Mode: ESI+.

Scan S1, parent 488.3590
S, above 30% of base peak: 471.3324 [C26H47O7+]; 359.2065 [C18H31O7+ (*c1ccc(OCCOCCOCCOCCOCCOCCO)cc1)]; 277.2164; 165.0912 [C10H13O2+]; 133.0861; 121.0651 [C8H9O+]; 89.0603; 57.0708 [C4H9+ (*C(C)(C)C)]
M, 10-30%: 233.1901 [C16H25O+ (*CCOc1ccc(C(C)(C)CC(C)(C)C)cc1)]; 209.1173 [C12H17O3+]; 177.1123
W, below 10%: 488.3559 [C26H50NO7+ precursor]; 321.2431; 315.1795 [C16H27O6+]; 271.1541 [C14H23O5+]; 259.2061; 253.1441 [C14H21O4+]; 235.1329; 221.1382; 193.1208; 191.1072; 177.0886; 167.1071; 149.0964; 147.0808 [C10H11O+]; 113.1326; 87.0446 [C4H7O2+]; 71.0865
Assignment: [M+NH4]+ of C26H46O7, probably CC(C)(C)CC(C)(C)c1ccc(OCCOCCOCCOCCOCCOCCO)cc1. Likely class: Benzene and substituted derivatives. (p = 0.78). RT 8.2 min.
Candidates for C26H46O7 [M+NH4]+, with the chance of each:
CC(C)(C)CC(C)(C)c1ccc(OCCOCCOCCOCCOCCOCCO)cc1 (78%)
not listed (22%)

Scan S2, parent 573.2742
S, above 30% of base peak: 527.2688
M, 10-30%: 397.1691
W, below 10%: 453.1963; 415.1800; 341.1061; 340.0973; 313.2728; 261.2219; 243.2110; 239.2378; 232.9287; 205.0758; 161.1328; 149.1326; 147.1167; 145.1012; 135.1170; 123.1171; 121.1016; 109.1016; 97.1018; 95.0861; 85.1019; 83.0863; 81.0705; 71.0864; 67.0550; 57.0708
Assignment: Neutral losses: CH2O2 to 527.2688. Fragments with one fitting formula: 95.0861 C7H11+, 57.0708 C4H9+. Candidate ion formulas, none certain: C37H37N2O4+ 0.43; C28H45O10S+ 0.09. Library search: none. RT 8.5 min.

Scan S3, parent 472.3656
S, above 30% of base peak: 472.3643 [C26H50NO6+ precursor]; 315.1805 [C16H27O6+]; 74.0972
M, 10-30%: 427.3065 [C24H43O6+]; 165.0915 [C10H13O2+]; 133.0860; 89.0604
W, below 10%: 458.0113; 277.2147; 209.1166 [C12H17O3+]; 121.0651 [C8H9O+]; 114.9443; 84.9957; 57.0709; 55.9626
Assignment: Best ion formula, uncertain: C26H50NO6+. (p = 0.59). RT 8.2 min.

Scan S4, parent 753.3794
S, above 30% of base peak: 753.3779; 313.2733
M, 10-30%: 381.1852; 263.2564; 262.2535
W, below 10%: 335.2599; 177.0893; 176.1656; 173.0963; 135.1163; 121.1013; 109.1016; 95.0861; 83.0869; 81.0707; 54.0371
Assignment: Fragments with one fitting formula: 135.1163 C10H15+, 121.1013 C9H13+, 109.1016 C8H13+, 95.0861 C7H11+, 81.0707 C6H9+. No confident formula. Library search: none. RT 8.3 min.

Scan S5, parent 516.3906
S, above 30% of base peak: 516.3907 [C28H54NO7+ precursor]; 471.3319 [C26H47O7+]; 359.2066 [C18H31O7+]; 133.0863
M, 10-30%: 277.2163 [C18H29O2+]; 209.1170 [C12H17O3+]; 177.1122; 177.0888; 165.0910 [C10H13O2+]; 121.0650 [C8H9O+]; 89.0604; 57.0708 [C4H9+]
W, below 10%: 321.2423; 315.1812 [C16H27O6+]; 271.1550 [C14H23O5+]; 233.1898 [C16H25O+]; 223.1278; 179.1041; 178.0911; 143.0161; 59.0501 [C3H7O+]; 52.0097
Assignment: Ion C28H54NO7+, likely [M+NH4]+ of C28H50O7; structure open. (p = 0.90). RT 8.2 min.

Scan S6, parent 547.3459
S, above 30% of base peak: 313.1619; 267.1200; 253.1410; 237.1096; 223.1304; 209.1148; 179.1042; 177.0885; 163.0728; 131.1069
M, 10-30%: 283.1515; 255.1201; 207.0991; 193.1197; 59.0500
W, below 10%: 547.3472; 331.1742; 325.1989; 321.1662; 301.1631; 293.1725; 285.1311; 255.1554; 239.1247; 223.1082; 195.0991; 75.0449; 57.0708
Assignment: Fragments with one fitting formula: 131.1069 C7H15O2+, 75.0449 C3H7O2+, 59.0500 C3H7O+. No confident formula. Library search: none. RT 8.2 min.

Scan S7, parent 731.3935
S, above 30% of base peak: 283.1516 [C13H24NaO5+]; 207.0991 [C10H16NaO3+]; 191.1069 [C12H15O2+]; 177.0884 [C9H14NaO2+]
M, 10-30%: 635.3179; 591.2922; 559.2651; 397.2001; 253.1410 [C12H22NaO4+]; 235.1331 [C14H19O3+]
W, below 10%: 667.3466; 607.3216; 603.2929; 575.2984; 561.2827; 545.3423; 531.2716; 473.2325; 329.1929; 301.1616 [C13H26NaO6+]; 223.1317; 205.1226 [C13H17O2+]; 203.1049; 193.1204; 173.0961 [C12H13O+]; 163.0743; 135.0806; 71.0500
Assignment: Best ion formula, uncertain: C38H60NaO12+. A better scan would help confirm this. (p = 0.71). RT 8.3 min.

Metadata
Species: Melilotus officinalis
Instrument: Orbitrap Fusion
Study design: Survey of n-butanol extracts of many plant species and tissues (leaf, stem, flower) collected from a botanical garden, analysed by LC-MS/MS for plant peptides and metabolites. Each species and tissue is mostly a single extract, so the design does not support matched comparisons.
Setting: botanical garden, adult live plants
Material: stem
Study: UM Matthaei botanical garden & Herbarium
Keywords: Plant peptides
